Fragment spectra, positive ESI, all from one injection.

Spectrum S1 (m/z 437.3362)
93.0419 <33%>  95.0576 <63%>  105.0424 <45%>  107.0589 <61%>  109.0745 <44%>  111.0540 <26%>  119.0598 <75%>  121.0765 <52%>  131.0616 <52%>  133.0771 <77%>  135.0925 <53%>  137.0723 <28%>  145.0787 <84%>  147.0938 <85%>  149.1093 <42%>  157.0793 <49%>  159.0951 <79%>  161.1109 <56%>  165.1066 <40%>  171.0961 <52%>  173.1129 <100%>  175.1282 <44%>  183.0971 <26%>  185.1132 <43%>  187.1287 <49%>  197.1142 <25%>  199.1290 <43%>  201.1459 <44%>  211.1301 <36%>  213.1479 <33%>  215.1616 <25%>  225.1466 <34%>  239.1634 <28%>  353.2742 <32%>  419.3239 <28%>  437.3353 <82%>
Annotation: Neutral losses: H2O to 419.3239. By mass alone: 119.0598 C7H7N2+. Observed at 4.3 min.

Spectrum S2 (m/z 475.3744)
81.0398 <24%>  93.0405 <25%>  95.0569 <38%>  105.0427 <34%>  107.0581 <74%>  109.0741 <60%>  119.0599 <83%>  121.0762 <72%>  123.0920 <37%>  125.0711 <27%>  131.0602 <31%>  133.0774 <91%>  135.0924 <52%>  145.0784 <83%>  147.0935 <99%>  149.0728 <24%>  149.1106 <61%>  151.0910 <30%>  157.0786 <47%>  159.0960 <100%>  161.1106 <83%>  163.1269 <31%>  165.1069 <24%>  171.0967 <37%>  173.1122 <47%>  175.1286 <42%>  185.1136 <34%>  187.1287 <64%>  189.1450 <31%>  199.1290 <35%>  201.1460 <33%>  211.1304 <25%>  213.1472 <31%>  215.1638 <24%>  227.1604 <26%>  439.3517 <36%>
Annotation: Neutral losses: 2 H2O to 439.3517. By mass alone: 131.0602 C8H7N2+, 125.0711 C6H9N2O+, 123.0920 C7H11N2+, 121.0762 C7H9N2+, 119.0599 C7H7N2+. Observed at 4.3 min.

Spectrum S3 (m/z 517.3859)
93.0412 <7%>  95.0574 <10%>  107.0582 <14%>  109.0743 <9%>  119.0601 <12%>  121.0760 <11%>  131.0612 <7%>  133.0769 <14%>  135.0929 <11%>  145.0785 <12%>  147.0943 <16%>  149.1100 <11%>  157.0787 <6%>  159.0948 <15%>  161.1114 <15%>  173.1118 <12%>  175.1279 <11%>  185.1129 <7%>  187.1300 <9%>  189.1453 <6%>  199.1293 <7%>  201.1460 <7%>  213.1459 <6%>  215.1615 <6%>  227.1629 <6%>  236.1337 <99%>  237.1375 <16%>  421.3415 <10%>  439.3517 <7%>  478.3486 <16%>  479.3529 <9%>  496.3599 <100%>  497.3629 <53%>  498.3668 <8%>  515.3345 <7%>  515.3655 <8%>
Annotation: By mass alone: 121.0760 C7H9N2+, 119.0601 C7H7N2+. Observed at 4.4 min.

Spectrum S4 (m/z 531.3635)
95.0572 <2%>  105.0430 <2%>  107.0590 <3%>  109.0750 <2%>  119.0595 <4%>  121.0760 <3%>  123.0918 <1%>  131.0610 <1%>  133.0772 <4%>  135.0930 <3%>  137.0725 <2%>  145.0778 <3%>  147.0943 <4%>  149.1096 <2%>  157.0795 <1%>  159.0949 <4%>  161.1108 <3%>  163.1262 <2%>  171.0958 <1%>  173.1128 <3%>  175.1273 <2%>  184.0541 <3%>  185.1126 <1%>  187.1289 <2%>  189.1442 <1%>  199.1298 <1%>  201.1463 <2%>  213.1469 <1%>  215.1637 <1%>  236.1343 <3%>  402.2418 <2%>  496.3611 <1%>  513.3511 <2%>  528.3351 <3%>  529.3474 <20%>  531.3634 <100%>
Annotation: By mass alone: 123.0918 C7H11N2+, 121.0760 C7H9N2+, 119.0595 C7H7N2+. Observed at 4.4 min.

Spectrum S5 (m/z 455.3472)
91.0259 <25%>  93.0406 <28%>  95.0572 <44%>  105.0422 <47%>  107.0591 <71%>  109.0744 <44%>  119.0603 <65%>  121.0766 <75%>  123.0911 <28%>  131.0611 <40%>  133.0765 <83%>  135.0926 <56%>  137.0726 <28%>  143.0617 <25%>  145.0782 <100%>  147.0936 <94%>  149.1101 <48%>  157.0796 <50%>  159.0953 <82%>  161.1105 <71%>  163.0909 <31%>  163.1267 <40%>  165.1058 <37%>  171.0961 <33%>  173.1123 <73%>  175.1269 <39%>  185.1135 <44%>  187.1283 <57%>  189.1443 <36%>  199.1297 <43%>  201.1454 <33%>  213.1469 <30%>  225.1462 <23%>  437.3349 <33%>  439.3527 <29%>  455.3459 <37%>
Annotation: Neutral losses: H2O to 437.3349. By mass alone: 123.0911 C7H11N2+, 119.0603 C7H7N2+. Observed at 4.5 min.

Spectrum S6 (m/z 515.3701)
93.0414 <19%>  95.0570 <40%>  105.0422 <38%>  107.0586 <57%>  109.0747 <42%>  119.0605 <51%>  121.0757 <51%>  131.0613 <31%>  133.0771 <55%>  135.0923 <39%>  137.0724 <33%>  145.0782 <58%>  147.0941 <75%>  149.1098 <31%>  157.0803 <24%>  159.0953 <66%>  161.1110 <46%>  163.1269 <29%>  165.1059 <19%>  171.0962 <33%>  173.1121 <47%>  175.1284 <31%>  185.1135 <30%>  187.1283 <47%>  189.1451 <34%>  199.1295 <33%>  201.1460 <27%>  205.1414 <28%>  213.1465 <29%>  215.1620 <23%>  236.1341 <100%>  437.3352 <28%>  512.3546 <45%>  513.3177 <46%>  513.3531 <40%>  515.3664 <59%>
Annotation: By mass alone: 121.0757 C7H9N2+, 119.0605 C7H7N2+. Observed at 4.5 min.

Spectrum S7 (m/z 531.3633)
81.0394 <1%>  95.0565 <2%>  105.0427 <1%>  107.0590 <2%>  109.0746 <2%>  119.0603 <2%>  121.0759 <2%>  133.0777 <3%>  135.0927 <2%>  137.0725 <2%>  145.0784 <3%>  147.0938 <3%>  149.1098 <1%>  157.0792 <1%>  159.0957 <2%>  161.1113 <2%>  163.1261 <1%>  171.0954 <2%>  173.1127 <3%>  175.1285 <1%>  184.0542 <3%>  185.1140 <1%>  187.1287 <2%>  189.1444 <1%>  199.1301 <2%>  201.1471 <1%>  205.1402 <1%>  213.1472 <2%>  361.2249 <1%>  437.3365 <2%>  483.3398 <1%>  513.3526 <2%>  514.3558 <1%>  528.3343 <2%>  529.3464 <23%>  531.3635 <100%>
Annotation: Neutral losses: H2O to 513.3526. By mass alone: 121.0759 C7H9N2+, 119.0603 C7H7N2+. Observed at 4.5 min.

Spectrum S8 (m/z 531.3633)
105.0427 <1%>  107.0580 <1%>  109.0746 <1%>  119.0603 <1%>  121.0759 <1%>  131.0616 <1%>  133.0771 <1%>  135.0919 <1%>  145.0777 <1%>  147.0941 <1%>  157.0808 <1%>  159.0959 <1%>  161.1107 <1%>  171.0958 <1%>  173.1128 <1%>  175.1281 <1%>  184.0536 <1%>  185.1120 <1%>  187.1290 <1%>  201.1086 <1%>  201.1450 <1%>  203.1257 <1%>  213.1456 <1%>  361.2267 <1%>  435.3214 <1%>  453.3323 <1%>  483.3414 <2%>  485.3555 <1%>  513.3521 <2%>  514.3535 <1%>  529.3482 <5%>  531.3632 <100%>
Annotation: Neutral losses: H2O to 513.3521, CH2O2 to 485.3555. By mass alone: 135.0919 C8H11N2+, 121.0759 C7H9N2+, 119.0603 C7H7N2+. Observed at 4.5 min.

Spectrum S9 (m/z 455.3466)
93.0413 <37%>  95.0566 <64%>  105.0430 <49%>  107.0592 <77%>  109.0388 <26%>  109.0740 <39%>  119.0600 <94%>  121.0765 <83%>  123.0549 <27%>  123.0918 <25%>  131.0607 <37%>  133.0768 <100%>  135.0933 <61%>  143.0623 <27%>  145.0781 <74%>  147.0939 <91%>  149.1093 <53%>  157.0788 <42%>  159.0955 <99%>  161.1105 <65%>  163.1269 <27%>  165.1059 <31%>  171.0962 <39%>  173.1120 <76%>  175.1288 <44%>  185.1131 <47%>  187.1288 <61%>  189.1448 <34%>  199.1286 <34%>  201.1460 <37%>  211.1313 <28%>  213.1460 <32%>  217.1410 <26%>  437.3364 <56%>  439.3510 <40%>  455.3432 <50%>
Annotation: Neutral losses: H2O to 437.3364. By mass alone: 131.0607 C8H7N2+, 123.0918 C7H11N2+, 121.0765 C7H9N2+, 119.0600 C7H7N2+, 109.0388 C5H5N2O+. Observed at 4.6 min.

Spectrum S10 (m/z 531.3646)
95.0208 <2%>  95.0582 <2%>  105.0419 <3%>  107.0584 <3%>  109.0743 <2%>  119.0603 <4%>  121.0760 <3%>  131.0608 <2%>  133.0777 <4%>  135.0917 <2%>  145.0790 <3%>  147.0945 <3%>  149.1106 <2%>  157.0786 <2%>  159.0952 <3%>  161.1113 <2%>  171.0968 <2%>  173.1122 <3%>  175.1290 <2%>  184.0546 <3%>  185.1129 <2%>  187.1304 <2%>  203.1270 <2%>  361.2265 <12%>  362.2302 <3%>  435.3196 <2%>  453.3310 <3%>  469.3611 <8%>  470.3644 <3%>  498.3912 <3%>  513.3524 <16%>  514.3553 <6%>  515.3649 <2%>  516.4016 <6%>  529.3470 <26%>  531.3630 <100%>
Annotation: Tentative formulas, best first: C31H51N2O3S+ 0.09. Neutral losses: H2O to 513.3524. By mass alone: 135.0917 C8H11N2+, 131.0608 C8H7N2+, 121.0760 C7H9N2+, 119.0603 C7H7N2+. Observed at 4.6 min.

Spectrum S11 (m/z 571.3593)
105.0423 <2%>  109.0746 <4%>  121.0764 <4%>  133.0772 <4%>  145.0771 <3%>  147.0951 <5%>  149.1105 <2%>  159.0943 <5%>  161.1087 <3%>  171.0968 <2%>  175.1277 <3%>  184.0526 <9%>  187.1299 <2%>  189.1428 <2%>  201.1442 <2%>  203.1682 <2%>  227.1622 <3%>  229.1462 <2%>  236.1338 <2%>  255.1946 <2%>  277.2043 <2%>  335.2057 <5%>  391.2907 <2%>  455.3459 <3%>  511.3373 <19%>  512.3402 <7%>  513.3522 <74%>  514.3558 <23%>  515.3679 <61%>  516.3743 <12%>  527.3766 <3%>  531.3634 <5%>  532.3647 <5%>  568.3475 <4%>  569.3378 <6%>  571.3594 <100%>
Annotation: Neutral losses: C2H4O2 to 511.3373. By mass alone: 121.0764 C7H9N2+. Observed at 4.6 min.

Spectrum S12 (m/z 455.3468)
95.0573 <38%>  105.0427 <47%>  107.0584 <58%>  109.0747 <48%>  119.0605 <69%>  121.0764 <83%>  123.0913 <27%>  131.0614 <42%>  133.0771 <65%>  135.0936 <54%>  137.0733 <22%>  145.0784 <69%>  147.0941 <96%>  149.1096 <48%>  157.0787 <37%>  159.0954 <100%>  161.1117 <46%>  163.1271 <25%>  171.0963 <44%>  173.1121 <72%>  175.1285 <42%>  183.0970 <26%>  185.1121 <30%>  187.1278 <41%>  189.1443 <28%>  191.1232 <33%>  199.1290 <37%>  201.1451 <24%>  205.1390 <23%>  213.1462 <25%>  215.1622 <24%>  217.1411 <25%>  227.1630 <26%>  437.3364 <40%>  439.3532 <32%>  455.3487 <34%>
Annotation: Neutral losses: H2O to 437.3364. By mass alone: 123.0913 C7H11N2+, 121.0764 C7H9N2+, 119.0605 C7H7N2+. Observed at 4.6 min.

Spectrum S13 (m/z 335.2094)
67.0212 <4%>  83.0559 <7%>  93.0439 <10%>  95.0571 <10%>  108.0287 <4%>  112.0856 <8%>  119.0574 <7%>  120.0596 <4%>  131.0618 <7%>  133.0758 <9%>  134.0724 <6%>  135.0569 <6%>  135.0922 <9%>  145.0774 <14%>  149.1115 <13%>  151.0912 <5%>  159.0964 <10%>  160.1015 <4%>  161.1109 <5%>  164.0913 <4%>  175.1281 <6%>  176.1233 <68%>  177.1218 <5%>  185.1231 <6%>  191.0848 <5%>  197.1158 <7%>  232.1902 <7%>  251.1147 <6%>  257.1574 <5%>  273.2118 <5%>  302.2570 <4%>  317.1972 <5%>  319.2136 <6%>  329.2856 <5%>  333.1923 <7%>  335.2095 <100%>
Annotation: By mass alone: 133.0758 C8H9N2+, 93.0439 C5H5N2+. Observed at 4.6 min.

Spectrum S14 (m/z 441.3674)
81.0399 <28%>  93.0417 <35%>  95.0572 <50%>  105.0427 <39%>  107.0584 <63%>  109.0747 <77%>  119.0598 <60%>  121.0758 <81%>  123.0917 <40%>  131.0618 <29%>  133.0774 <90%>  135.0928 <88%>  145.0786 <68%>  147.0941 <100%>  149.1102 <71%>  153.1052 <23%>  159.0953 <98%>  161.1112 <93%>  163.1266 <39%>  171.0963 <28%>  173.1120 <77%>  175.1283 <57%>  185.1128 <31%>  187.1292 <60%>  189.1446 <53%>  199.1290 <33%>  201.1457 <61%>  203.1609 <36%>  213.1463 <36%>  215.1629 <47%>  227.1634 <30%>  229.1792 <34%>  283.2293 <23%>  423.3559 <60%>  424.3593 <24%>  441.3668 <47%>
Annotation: Neutral losses: H2O to 423.3559. By mass alone: 123.0917 C7H11N2+, 121.0758 C7H9N2+, 119.0598 C7H7N2+. Observed at 4.7 min.

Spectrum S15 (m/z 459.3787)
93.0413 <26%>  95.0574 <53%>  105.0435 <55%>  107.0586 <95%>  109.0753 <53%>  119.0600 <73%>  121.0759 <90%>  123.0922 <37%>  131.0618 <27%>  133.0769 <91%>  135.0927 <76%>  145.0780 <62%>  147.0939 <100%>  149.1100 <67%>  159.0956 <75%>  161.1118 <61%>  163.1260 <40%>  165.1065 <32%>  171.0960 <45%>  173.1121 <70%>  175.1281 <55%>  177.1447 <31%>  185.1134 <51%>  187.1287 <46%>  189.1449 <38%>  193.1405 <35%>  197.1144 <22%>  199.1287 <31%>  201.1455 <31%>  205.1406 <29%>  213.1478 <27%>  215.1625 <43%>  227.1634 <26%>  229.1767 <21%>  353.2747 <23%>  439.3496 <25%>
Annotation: By mass alone: 123.0922 C7H11N2+, 121.0759 C7H9N2+, 119.0600 C7H7N2+, 109.0753 C6H9N2+. Observed at 4.7 min.

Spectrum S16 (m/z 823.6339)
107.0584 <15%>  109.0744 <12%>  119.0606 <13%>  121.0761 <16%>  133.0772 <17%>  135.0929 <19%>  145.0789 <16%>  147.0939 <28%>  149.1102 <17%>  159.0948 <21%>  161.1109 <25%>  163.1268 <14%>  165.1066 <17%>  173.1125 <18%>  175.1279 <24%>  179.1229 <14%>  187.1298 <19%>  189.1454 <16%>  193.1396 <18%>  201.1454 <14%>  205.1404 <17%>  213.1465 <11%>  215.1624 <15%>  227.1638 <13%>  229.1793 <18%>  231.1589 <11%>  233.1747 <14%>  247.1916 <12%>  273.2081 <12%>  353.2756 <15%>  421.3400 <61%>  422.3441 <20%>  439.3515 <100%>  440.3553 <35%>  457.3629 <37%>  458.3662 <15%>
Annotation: By mass alone: 121.0761 C7H9N2+, 119.0606 C7H7N2+. Observed at 4.9 min.

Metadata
Sample origin: Cortinarius causticus
Instrument: impact HD
Material: mushroom fruiting body tissue
Setting: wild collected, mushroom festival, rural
Extract: methanol
Study: Mount Pisgah Mushrooms 2019 Samples
MassIVE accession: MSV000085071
